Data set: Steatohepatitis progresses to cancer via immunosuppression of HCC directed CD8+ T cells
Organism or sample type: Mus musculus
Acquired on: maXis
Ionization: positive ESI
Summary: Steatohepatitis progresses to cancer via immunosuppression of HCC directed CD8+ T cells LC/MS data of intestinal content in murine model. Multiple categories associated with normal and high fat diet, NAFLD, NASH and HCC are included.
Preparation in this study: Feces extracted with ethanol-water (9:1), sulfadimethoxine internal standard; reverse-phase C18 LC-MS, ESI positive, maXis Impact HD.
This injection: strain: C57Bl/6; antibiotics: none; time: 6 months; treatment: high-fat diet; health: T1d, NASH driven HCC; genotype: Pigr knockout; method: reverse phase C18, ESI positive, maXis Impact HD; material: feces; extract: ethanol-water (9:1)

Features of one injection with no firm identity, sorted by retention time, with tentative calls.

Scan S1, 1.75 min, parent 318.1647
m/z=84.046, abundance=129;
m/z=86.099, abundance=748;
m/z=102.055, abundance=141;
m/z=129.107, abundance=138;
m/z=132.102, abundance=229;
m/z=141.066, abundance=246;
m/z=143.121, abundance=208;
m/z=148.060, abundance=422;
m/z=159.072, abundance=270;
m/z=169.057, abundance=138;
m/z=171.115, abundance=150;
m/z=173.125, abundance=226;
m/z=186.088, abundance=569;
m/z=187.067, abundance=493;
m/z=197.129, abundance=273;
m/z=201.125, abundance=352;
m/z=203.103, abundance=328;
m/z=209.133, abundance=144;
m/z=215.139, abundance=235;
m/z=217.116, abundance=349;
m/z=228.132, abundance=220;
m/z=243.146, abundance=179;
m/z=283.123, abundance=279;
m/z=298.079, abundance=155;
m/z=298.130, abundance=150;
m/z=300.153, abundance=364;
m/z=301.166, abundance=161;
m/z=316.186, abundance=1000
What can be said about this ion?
Ion formula C13H24N3O6+; adduct and structure open. This scan alone may not settle the call.

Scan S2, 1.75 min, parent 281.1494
m/z=86.097, abundance=180, ion=C5H12N+ loss of C9H9NO4;
m/z=91.057, abundance=140;
m/z=110.071, abundance=302;
m/z=120.081, abundance=469, ion=C8H10N+ loss of C6H11NO4;
m/z=126.059, abundance=153;
m/z=130.085, abundance=225, ion=C6H12NO2+ loss of C8H9NO2;
m/z=136.075, abundance=1000, ion=C8H10NO+ loss of C6H11NO3;
m/z=137.052, abundance=167;
m/z=137.082, abundance=162;
m/z=145.096, abundance=149, ion=C6H13N2O2+ loss of C8H8O2;
m/z=150.054, abundance=171, ion=C8H8NO2+ loss of C6H13NO2;
m/z=153.102, abundance=149, ion=C8H13N2O+ loss of C6H8O3;
m/z=166.091, abundance=203;
m/z=182.079, abundance=288, ion=C9H12NO3+ loss of C5H9NO;
m/z=183.089, abundance=194;
m/z=209.052, abundance=153;
m/z=211.182, abundance=140;
m/z=215.151, abundance=176;
m/z=220.025, abundance=162;
m/z=224.148, abundance=243;
m/z=226.151, abundance=144;
m/z=232.137, abundance=221;
m/z=237.027, abundance=149;
m/z=247.183, abundance=149;
m/z=253.126, abundance=149;
m/z=256.159, abundance=149;
m/z=263.102, abundance=198;
m/z=281.148, abundance=784, ion=precursor
Best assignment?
[M+H]+ of C14H20N2O4; a weak lead is Tyrosyl-Valine, CC(C)C(NC(=O)C(N)Cc1ccc(O)cc1)C(=O)O or something close to it. This scan alone may not settle the call.
Ranked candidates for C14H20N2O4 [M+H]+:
Tyrosyl-Valine, CC(C)C(NC(=O)C(N)Cc1ccc(O)cc1)C(=O)O 0.18
CCCC(NC(=O)C(N)Cc1ccc(O)cc1)C(=O)O (in silico) 0.04
CCCC(N)C(=O)NC(Cc1ccc(O)cc1)C(=O)O 0.03
something else 0.75

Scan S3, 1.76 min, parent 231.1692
m/z=84.083, abundance=67;
m/z=86.098, abundance=1000, ion=C5H12N+ loss of C6H11NO3;
m/z=87.101, abundance=41;
m/z=88.040, abundance=54, ion=C3H6NO2+ loss of C8H17NO;
m/z=90.057, abundance=36;
m/z=116.065, abundance=46;
m/z=118.091, abundance=46;
m/z=120.082, abundance=43;
m/z=129.103, abundance=48, ion=C6H13N2O+ loss of C5H10O2;
m/z=130.061, abundance=36;
m/z=147.110, abundance=39;
m/z=179.126, abundance=26;
m/z=185.094, abundance=33;
m/z=185.130, abundance=26;
m/z=185.163, abundance=36;
m/z=187.916, abundance=35;
m/z=191.875, abundance=29;
m/z=195.844, abundance=31;
m/z=197.084, abundance=39;
m/z=200.097, abundance=28;
m/z=204.101, abundance=27;
m/z=205.135, abundance=30;
m/z=209.072, abundance=29;
m/z=212.118, abundance=29;
m/z=223.108, abundance=85;
m/z=225.127, abundance=26;
m/z=226.123, abundance=30;
m/z=231.168, abundance=818, ion=precursor
Annotation?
Likely formula C11H22N2O3 ([M+H]+, ion C11H23N2O3+). Class: Carboxylic acids and derivatives. This scan alone may not settle the call.

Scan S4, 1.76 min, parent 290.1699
m/z=84.039, abundance=110;
m/z=85.955, abundance=189;
m/z=86.097, abundance=631, ion=C5H12N+;
m/z=110.071, abundance=316, ion=C5H8N3+ loss of C7H16O5;
m/z=120.063, abundance=292;
m/z=129.105, abundance=133;
m/z=131.081, abundance=578, ion=C5H11N2O2+ loss of C7H13NO3;
m/z=132.102, abundance=389, ion=C6H14NO2+ loss of C6H10N2O3;
m/z=143.116, abundance=319, ion=C7H15N2O+ loss of C5H9NO4;
m/z=152.055, abundance=206, ion=C4H10NO5+ loss of C8H14N2;
m/z=159.074, abundance=1000;
m/z=171.063, abundance=150;
m/z=171.112, abundance=262, ion=C8H15N2O2+ loss of C4H9NO3;
m/z=176.118, abundance=143, ion=C10H14N3+ loss of C2H10O5;
m/z=177.124, abundance=133, ion=C7H17N2O3+ loss of C5H7NO2;
m/z=186.068, abundance=126;
m/z=189.087, abundance=130, ion=C7H13N2O4+ loss of C5H11NO;
m/z=201.120, abundance=126;
m/z=223.148, abundance=143;
m/z=255.057, abundance=113;
m/z=257.156, abundance=176;
m/z=262.134, abundance=146;
m/z=268.088, abundance=159;
m/z=272.160, abundance=352, ion=C12H22N3O4+ loss of H2O;
m/z=284.810, abundance=120;
m/z=288.110, abundance=186;
m/z=288.168, abundance=176;
m/z=288.195, abundance=156
Annotation?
Likely formula C12H23N3O5 ([M+H]+, ion C12H24N3O5+). This scan alone may not settle the call.

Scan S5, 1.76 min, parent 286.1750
m/z=84.043, abundance=80;
m/z=87.062, abundance=72;
m/z=110.070, abundance=106, ion=C5H8N3+ loss of C8H16O4;
m/z=112.050, abundance=172, ion=C4H6N3O+ loss of C9H18O3;
m/z=113.037, abundance=84;
m/z=129.105, abundance=156;
m/z=130.085, abundance=104, ion=C6H12NO2+ loss of C7H12N2O2;
m/z=133.032, abundance=68;
m/z=136.076, abundance=108, ion=C8H10NO+ loss of C5H14N2O3;
m/z=141.099, abundance=82;
m/z=147.113, abundance=90, ion=C6H15N2O2+ loss of C7H9NO2;
m/z=165.102, abundance=70, ion=C9H13N2O+ loss of C4H11NO3;
m/z=169.096, abundance=310, ion=C8H13N2O2+ loss of C5H11NO2;
m/z=173.093, abundance=106;
m/z=175.114, abundance=108;
m/z=198.910, abundance=74;
m/z=213.077, abundance=82;
m/z=215.138, abundance=1000, ion=C10H19N2O3+ loss of C3H5NO;
m/z=216.136, abundance=152;
m/z=239.051, abundance=68;
m/z=239.135, abundance=108;
m/z=253.079, abundance=66;
m/z=255.154, abundance=74;
m/z=264.140, abundance=84;
m/z=265.125, abundance=74;
m/z=273.070, abundance=74;
m/z=284.159, abundance=80;
m/z=286.175, abundance=788, ion=precursor
What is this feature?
Likely formula C13H23N3O4 ([M+H]+, ion C13H24N3O4+). This scan alone may not settle the call.
Ranked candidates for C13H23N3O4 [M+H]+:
CC(C)CC(N)C(=O)NCC(=O)N1CCCC1C(=O)O 0.16
Ile-Gly-Pro, CCC(C)C(N)C(=O)NCC(=O)N1CCCC1C(=O)O 0.10
Gly-Leu-Pro, CC(C)CC(NC(=O)CN)C(=O)N1CCCC1C(=O)O 0.03
something else 0.71

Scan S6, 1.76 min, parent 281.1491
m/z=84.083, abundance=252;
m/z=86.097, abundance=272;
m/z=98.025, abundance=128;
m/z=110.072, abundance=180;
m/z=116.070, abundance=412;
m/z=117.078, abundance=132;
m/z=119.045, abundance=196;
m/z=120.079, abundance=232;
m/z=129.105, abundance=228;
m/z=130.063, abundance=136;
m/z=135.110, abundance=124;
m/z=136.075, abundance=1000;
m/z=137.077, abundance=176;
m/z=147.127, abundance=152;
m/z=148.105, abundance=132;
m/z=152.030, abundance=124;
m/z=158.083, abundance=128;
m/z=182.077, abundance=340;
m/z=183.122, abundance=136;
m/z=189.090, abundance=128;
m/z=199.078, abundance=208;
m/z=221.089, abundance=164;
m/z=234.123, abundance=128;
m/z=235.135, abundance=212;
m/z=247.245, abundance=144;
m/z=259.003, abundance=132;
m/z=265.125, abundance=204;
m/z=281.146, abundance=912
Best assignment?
By mass alone: 116.070 C5H10NO2+, 98.025 C4H4NO2+, 86.097 C5H12N+. Possible markers: 86.097 (leucine or isoleucine immonium). No confident formula. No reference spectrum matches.

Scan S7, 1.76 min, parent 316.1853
m/z=84.081, abundance=150, ion=C5H10N+;
m/z=86.097, abundance=431, ion=C5H12N+;
m/z=110.072, abundance=166;
m/z=116.071, abundance=188, ion=C5H10NO2+;
m/z=120.080, abundance=185, ion=C8H10N+ loss of C6H16N2O5;
m/z=128.070, abundance=166, ion=C6H10NO2+ loss of C8H16N2O3;
m/z=132.100, abundance=371;
m/z=136.080, abundance=144;
m/z=141.067, abundance=243;
m/z=143.119, abundance=249;
m/z=148.060, abundance=147, ion=C5H10NO4+ loss of C9H16N2O;
m/z=159.074, abundance=211;
m/z=167.099, abundance=198;
m/z=169.064, abundance=150, ion=C12H9O+ loss of C2H17N3O4;
m/z=171.110, abundance=176;
m/z=186.086, abundance=265, ion=C7H12N3O3+ loss of C7H14O2;
m/z=187.070, abundance=501, ion=C7H11N2O4+ loss of C7H15NO;
m/z=201.123, abundance=144, ion=C9H17N2O3+ loss of C5H9NO2;
m/z=203.137, abundance=166, ion=C9H19N2O3+ loss of C5H7NO2;
m/z=215.137, abundance=1000, ion=C10H19N2O3+ loss of C4H7NO2;
m/z=216.144, abundance=153;
m/z=217.117, abundance=473, ion=C9H17N2O4+ loss of C5H9NO;
m/z=228.132, abundance=169, ion=C10H18N3O3+ loss of C4H8O2;
m/z=299.163, abundance=172;
m/z=300.152, abundance=249, ion=C13H22N3O5+ loss of CH4;
m/z=312.170, abundance=185;
m/z=314.182, abundance=479;
m/z=316.185, abundance=990
What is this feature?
Likely formula C14H25N3O5 ([M+H]+, ion C14H26N3O5+). This scan alone may not settle the call.
Ranked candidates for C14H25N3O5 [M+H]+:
Ser-Leu-Pro, CC(C)CC(NC(=O)C(N)CO)C(=O)N1CCCC1C(=O)O 0.05
Ser-Ile-Pro, CCC(C)C(NC(=O)C(N)CO)C(=O)N1CCCC1C(=O)O 0.05
Leu-Ser-Pro, CC(C)CC(N)C(=O)NC(CO)C(=O)N1CCCC1C(=O)O 0.04
Thr-Val-Pro, CC(C)C(NC(=O)C(N)C(C)O)C(=O)N1CCCC1C(=O)O 0.03
something else 0.83

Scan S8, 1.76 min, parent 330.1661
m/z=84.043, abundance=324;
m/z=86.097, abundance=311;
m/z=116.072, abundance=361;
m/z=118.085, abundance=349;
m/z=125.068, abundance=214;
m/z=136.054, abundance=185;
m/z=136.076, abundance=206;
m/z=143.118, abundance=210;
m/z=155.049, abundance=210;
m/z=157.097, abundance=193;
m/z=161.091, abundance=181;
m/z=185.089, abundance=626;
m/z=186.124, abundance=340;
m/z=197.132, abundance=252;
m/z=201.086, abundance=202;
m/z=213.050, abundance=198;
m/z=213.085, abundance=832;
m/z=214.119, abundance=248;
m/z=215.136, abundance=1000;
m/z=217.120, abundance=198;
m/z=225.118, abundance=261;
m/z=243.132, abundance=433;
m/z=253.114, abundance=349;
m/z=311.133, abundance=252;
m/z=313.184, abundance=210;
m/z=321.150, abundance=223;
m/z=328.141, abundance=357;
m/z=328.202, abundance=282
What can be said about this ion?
By mass alone: 161.091 C6H13N2O3+, 143.118 C7H15N2O+, 136.076 C8H10NO+, 118.085 C5H12NO2+, 116.072 C5H10NO2+, 86.097 C5H12N+. Possible markers: 136.076 (tyrosine immonium), 86.097 (leucine or isoleucine immonium). No confident formula. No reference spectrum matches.

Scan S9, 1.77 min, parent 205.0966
m/z=84.082, abundance=31;
m/z=143.072, abundance=23;
m/z=144.083, abundance=35;
m/z=146.060, abundance=285, ion=C9H8NO+ loss of C2H5NO;
m/z=147.061, abundance=30;
m/z=159.093, abundance=60;
m/z=188.069, abundance=1000, ion=C11H10NO2+ loss of NH3;
m/z=189.049, abundance=24;
m/z=189.072, abundance=102;
m/z=195.021, abundance=33;
m/z=205.097, abundance=318, ion=precursor
What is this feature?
Likely Tryptophan, NC(Cc1c[nH]c2ccccc12)C(=O)O (C11H12N2O2, [M+H]+). Class: Indoles and derivatives. This scan alone may not settle the call.
Ranked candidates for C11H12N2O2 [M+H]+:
Tryptophan, NC(Cc1c[nH]c2ccccc12)C(=O)O 0.87
something else 0.13

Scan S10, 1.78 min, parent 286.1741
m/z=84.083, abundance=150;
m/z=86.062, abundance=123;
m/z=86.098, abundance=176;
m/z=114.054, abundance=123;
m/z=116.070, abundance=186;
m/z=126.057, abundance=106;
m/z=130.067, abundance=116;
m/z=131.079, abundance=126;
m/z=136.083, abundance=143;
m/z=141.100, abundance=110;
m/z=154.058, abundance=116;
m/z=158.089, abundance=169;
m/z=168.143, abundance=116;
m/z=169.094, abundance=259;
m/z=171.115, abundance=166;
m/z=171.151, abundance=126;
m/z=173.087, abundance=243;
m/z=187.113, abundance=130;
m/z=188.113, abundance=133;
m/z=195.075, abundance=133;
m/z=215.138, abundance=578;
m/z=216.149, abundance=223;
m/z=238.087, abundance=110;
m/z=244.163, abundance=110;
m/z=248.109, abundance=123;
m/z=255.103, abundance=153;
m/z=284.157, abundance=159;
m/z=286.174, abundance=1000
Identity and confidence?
Ion formula probably C13H24N3O4+. This scan alone may not settle the call. Some main peaks are unassigned, so the spectrum may be mixed.

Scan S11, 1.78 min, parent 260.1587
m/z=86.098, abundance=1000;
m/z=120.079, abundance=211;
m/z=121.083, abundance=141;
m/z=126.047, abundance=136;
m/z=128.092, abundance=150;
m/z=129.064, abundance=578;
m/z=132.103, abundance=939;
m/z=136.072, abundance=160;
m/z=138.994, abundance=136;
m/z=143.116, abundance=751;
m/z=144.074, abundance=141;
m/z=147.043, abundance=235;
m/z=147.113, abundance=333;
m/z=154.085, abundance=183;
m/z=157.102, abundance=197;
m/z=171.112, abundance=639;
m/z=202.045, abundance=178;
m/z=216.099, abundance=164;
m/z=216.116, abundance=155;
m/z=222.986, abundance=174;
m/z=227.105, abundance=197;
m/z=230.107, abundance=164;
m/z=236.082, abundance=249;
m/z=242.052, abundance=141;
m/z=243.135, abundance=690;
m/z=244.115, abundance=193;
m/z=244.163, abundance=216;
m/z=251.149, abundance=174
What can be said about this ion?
Likely formula C11H21N3O4 ([M+H]+, ion C11H22N3O4+).

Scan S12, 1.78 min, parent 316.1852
m/z=75.055, abundance=94, ion=C2H7N2O+;
m/z=84.082, abundance=185;
m/z=86.098, abundance=379;
m/z=87.057, abundance=86;
m/z=116.075, abundance=129;
m/z=120.078, abundance=130;
m/z=129.102, abundance=134, ion=C6H13N2O+ loss of C8H13NO4;
m/z=132.102, abundance=137, ion=C6H14NO2+ loss of C8H12N2O3;
m/z=141.064, abundance=129;
m/z=152.060, abundance=156;
m/z=158.090, abundance=106;
m/z=159.074, abundance=178;
m/z=171.115, abundance=110, ion=C13H15+ loss of CH11N3O5;
m/z=173.095, abundance=91, ion=C12H13O+ loss of C2H13N3O4;
m/z=186.087, abundance=305, ion=C7H12N3O3+ loss of C7H14O2;
m/z=187.072, abundance=562, ion=C7H11N2O4+ loss of C7H15NO;
m/z=199.107, abundance=208, ion=C9H15N2O3+ loss of C5H11NO2;
m/z=201.121, abundance=146;
m/z=203.103, abundance=103, ion=C8H15N2O4+ loss of C6H11NO;
m/z=215.142, abundance=539;
m/z=217.117, abundance=220, ion=C9H17N2O4+ loss of C5H9NO;
m/z=229.116, abundance=178, ion=C10H17N2O4+ loss of C4H9NO;
m/z=242.152, abundance=91;
m/z=243.132, abundance=130, ion=C11H19N2O4+ loss of C3H7NO;
m/z=297.151, abundance=120;
m/z=300.153, abundance=106, ion=C13H22N3O5+ loss of CH4;
m/z=314.179, abundance=321;
m/z=316.185, abundance=1000, ion=precursor
Annotation?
Likely formula C14H25N3O5 ([M+H]+, ion C14H26N3O5+). This scan alone may not settle the call.
Ranked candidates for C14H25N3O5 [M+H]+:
Ser-Leu-Pro, CC(C)CC(NC(=O)C(N)CO)C(=O)N1CCCC1C(=O)O 0.05
Ser-Ile-Pro, CCC(C)C(NC(=O)C(N)CO)C(=O)N1CCCC1C(=O)O 0.05
Leu-Ser-Pro, CC(C)CC(N)C(=O)NC(CO)C(=O)N1CCCC1C(=O)O 0.04
Thr-Val-Pro, CC(C)C(NC(=O)C(N)C(C)O)C(=O)N1CCCC1C(=O)O 0.03
something else 0.83

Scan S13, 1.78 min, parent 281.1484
m/z=81.074, abundance=75;
m/z=84.085, abundance=75;
m/z=86.099, abundance=189;
m/z=112.051, abundance=77;
m/z=120.081, abundance=175, ion=C8H10N+ loss of C6H11NO4;
m/z=123.042, abundance=68, ion=C7H7O2+ loss of C7H14N2O2;
m/z=129.103, abundance=82, ion=C6H13N2O+ loss of C8H8O3;
m/z=136.075, abundance=1000, ion=C8H10NO+ loss of C6H11NO3;
m/z=149.041, abundance=68;
m/z=150.053, abundance=65, ion=C8H8NO2+ loss of C6H13NO2;
m/z=158.135, abundance=77;
m/z=175.076, abundance=103, ion=C11H11O2+ loss of C3H10N2O2;
m/z=177.100, abundance=86;
m/z=182.130, abundance=70;
m/z=184.005, abundance=68;
m/z=186.066, abundance=75;
m/z=200.067, abundance=105;
m/z=201.124, abundance=93, ion=C9H17N2O3+ loss of C5H4O;
m/z=202.101, abundance=91;
m/z=205.087, abundance=70, ion=C12H13O3+ loss of C2H8N2O;
m/z=215.103, abundance=68, ion=C9H15N2O4+ loss of C5H6;
m/z=217.062, abundance=65;
m/z=221.094, abundance=75;
m/z=236.121, abundance=70;
m/z=251.129, abundance=75;
m/z=251.153, abundance=72;
m/z=271.153, abundance=107;
m/z=281.150, abundance=788, ion=precursor
Annotation?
Ion formula probably C14H21N2O4+. Class: Carboxylic acids and derivatives.

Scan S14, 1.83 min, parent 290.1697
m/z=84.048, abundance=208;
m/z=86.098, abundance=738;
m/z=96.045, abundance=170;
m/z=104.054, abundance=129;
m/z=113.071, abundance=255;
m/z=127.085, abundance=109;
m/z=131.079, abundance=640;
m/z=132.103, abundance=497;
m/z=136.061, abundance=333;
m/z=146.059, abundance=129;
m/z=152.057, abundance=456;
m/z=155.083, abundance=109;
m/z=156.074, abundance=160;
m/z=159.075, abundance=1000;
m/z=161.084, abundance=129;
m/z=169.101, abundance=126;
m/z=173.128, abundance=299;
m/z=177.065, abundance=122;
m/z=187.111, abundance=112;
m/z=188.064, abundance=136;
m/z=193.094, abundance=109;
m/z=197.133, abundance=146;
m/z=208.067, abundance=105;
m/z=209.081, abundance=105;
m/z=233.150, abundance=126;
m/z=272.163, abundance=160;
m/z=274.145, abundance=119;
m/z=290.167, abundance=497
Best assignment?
Ion formula C12H24N3O5+; adduct and structure open. This scan alone may not settle the call.

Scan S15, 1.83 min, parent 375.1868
m/z=84.046, abundance=243;
m/z=86.098, abundance=580;
m/z=87.061, abundance=347;
m/z=128.070, abundance=191, ion=C6H10NO2+;
m/z=129.104, abundance=233;
m/z=132.104, abundance=274;
m/z=155.074, abundance=205;
m/z=171.113, abundance=177, ion=C8H15N2O2+;
m/z=181.057, abundance=347;
m/z=187.110, abundance=208, ion=C13H15O+ loss of C2H12N4O6;
m/z=215.137, abundance=285, ion=C10H19N2O3+ loss of C5H8N2O4;
m/z=216.097, abundance=247, ion=C8H14N3O4+ loss of C7H13NO3;
m/z=226.081, abundance=451, ion=C9H12N3O4+ loss of C6H15NO3;
m/z=227.076, abundance=191, ion=C8H11N4O4+ loss of C7H16O3;
m/z=243.102, abundance=365;
m/z=244.093, abundance=993, ion=C9H14N3O5+ loss of C6H13NO2;
m/z=246.128, abundance=174;
m/z=258.142, abundance=243;
m/z=284.165, abundance=233;
m/z=299.125, abundance=177, ion=C13H19N2O6+ loss of C2H8N2O;
m/z=312.151, abundance=184;
m/z=340.149, abundance=191, ion=C15H22N3O6+ loss of H2O + NH3;
m/z=347.828, abundance=212;
m/z=356.192, abundance=285;
m/z=357.176, abundance=549, ion=C15H25N4O6+ loss of H2O;
m/z=358.155, abundance=243;
m/z=373.197, abundance=378;
m/z=375.185, abundance=1000, ion=precursor
Best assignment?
Likely formula C15H26N4O7 ([M+H]+, ion C15H27N4O7+). This scan alone may not settle the call.

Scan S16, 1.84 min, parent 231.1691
m/z=84.045, abundance=35;
m/z=84.083, abundance=53;
m/z=85.030, abundance=43;
m/z=86.097, abundance=1000, ion=C5H12N+ loss of C6H11NO3;
m/z=87.104, abundance=55;
m/z=116.071, abundance=22;
m/z=132.100, abundance=44, ion=C6H14NO2+ loss of C5H9NO;
m/z=147.111, abundance=26;
m/z=157.077, abundance=20;
m/z=157.137, abundance=22;
m/z=168.137, abundance=20;
m/z=174.139, abundance=21;
m/z=185.099, abundance=28;
m/z=185.162, abundance=51;
m/z=194.077, abundance=28;
m/z=203.049, abundance=22;
m/z=229.150, abundance=41;
m/z=231.169, abundance=975, ion=precursor
Which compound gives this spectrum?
Likely formula C11H22N2O3 ([M+H]+, ion C11H23N2O3+).
Ranked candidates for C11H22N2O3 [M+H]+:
CCCCNCC(=O)NC(C(=O)O)C(C)C 0.06
Leucylvaline, CC(C)CC(N)C(=O)NC(C(=O)O)C(C)C 0.04
something else 0.90

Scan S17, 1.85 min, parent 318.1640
m/z=84.046, abundance=158;
m/z=84.080, abundance=125, ion=C5H10N+;
m/z=86.097, abundance=745, ion=C5H12N+;
m/z=104.050, abundance=135, ion=C7H6N+;
m/z=110.071, abundance=150, ion=C5H8N3+;
m/z=116.073, abundance=218;
m/z=132.103, abundance=460, ion=C6H14NO2+ loss of C7H10N2O4;
m/z=141.064, abundance=429;
m/z=141.104, abundance=123;
m/z=158.093, abundance=158, ion=C6H12N3O2+ loss of C7H12O4;
m/z=159.076, abundance=668, ion=C6H11N2O3+ loss of C7H13NO3;
m/z=161.092, abundance=138, ion=C6H13N2O3+ loss of C7H11NO3;
m/z=186.084, abundance=406;
m/z=187.071, abundance=1000, ion=C7H11N2O4+ loss of C6H13NO2;
m/z=187.107, abundance=203, ion=C8H15N2O3+ loss of C5H9NO3;
m/z=189.086, abundance=177, ion=C7H13N2O4+ loss of C6H11NO2;
m/z=189.120, abundance=365;
m/z=203.102, abundance=177, ion=C8H15N2O4+ loss of C5H9NO2;
m/z=204.103, abundance=140;
m/z=215.136, abundance=329;
m/z=216.121, abundance=135, ion=C10H18NO4+ loss of C3H6N2O2;
m/z=233.146, abundance=138;
m/z=243.137, abundance=179;
m/z=254.153, abundance=144;
m/z=299.157, abundance=125;
m/z=300.152, abundance=277, ion=C13H22N3O5+ loss of H2O;
m/z=316.180, abundance=404;
m/z=318.164, abundance=409, ion=precursor
What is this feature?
Likely formula C13H23N3O6 ([M+H]+, ion C13H24N3O6+). This scan alone may not settle the call.

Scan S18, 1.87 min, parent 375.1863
m/z=86.098, abundance=663;
m/z=87.055, abundance=159, ion=C3H7N2O+;
m/z=132.103, abundance=209;
m/z=150.056, abundance=130, ion=C8H8NO2+;
m/z=153.064, abundance=201;
m/z=171.075, abundance=203, ion=C7H11N2O3+;
m/z=172.071, abundance=169, ion=C6H10N3O3+;
m/z=198.085, abundance=165, ion=C8H12N3O3+ loss of C7H15NO4;
m/z=200.135, abundance=126;
m/z=201.109, abundance=126;
m/z=209.052, abundance=215;
m/z=215.141, abundance=146;
m/z=216.096, abundance=561, ion=C8H14N3O4+ loss of C7H13NO3;
m/z=217.121, abundance=171;
m/z=226.079, abundance=197;
m/z=244.091, abundance=530, ion=C9H14N3O5+ loss of C6H13NO2;
m/z=245.091, abundance=132;
m/z=261.146, abundance=199;
m/z=271.135, abundance=189;
m/z=277.121, abundance=181;
m/z=312.151, abundance=140;
m/z=356.198, abundance=222;
m/z=357.170, abundance=169;
m/z=358.163, abundance=236, ion=C15H24N3O7+ loss of NH3;
m/z=359.177, abundance=159;
m/z=367.681, abundance=138;
m/z=373.213, abundance=150;
m/z=375.186, abundance=1000, ion=precursor
Which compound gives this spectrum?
Ion formula probably C15H27N4O7+.
Ranked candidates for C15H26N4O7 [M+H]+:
Asn-Glu-Ile, CCC(C)C(NC(=O)C(CCC(=O)O)NC(=O)C(N)CC(N)=O)C(=O)O 0.14
Ile-Glu-Asn, CCC(C)C(N)C(=O)NC(CCC(=O)O)C(=O)NC(CC(N)=O)C(=O)O 0.06
Glu-Asn-Ile, CCC(C)C(NC(=O)C(CC(N)=O)NC(=O)C(N)CCC(=O)O)C(=O)O 0.04
something else 0.76

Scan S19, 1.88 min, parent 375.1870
m/z=86.098, abundance=298;
m/z=102.054, abundance=223, ion=C4H8NO2+;
m/z=104.050, abundance=107, ion=C7H6N+;
m/z=129.104, abundance=99;
m/z=132.100, abundance=120;
m/z=133.062, abundance=155;
m/z=139.050, abundance=115, ion=C6H7N2O2+;
m/z=159.075, abundance=130, ion=C6H11N2O3+;
m/z=181.057, abundance=160;
m/z=185.133, abundance=118;
m/z=198.082, abundance=145;
m/z=199.073, abundance=160;
m/z=199.101, abundance=103;
m/z=215.136, abundance=258;
m/z=216.096, abundance=469, ion=C8H14N3O4+ loss of C7H13NO3;
m/z=225.117, abundance=116;
m/z=228.136, abundance=135;
m/z=243.132, abundance=225, ion=C11H19N2O4+ loss of C4H8N2O3;
m/z=244.091, abundance=983, ion=C9H14N3O5+ loss of C6H13NO2;
m/z=277.116, abundance=193;
m/z=279.148, abundance=101;
m/z=294.146, abundance=179, ion=C14H20N3O4+ loss of CH7NO3;
m/z=311.155, abundance=111, ion=C10H23N4O7+ loss of C5H4;
m/z=357.175, abundance=284, ion=C15H25N4O6+ loss of H2O;
m/z=358.160, abundance=219, ion=C15H24N3O7+ loss of NH3;
m/z=373.089, abundance=111;
m/z=373.203, abundance=378;
m/z=375.187, abundance=1000, ion=precursor
Identity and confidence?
Ion formula probably C15H27N4O7+.
